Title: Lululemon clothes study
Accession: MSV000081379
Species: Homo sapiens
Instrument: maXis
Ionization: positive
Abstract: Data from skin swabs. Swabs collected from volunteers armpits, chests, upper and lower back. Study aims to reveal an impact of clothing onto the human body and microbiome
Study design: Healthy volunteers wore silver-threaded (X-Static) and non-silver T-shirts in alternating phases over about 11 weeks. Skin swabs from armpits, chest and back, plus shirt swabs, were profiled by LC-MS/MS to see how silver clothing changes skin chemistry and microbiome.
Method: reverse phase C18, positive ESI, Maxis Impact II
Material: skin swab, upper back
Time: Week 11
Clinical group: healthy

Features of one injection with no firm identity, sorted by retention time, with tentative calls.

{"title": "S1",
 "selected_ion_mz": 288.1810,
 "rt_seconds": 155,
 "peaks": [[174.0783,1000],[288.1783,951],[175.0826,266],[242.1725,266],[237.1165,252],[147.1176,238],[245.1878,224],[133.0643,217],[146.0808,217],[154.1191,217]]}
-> Fragments with one fitting formula: 146.0808 C6H12NO3+.

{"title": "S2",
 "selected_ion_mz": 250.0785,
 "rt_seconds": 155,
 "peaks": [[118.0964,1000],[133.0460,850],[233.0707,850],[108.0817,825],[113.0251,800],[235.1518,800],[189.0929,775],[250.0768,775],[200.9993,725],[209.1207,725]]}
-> Fragments with one fitting formula: 113.0251 C5H5O3+.

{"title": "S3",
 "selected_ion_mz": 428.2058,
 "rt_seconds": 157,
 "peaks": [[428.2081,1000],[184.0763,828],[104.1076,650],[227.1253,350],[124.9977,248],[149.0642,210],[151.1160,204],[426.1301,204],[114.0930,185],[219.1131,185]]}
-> Tentatively the lipid LPC 9:1;O2 (C17H34NO9P, [M+H]+).
Annotated peaks: 104.1076: C5H14NO+; 114.0930: C6H12NO+; 184.0763: C12H10NO+; 219.1131: C10H20O3P+; 227.1253: C12H19O4+; 428.2081: C17H35NO9P+ precursor
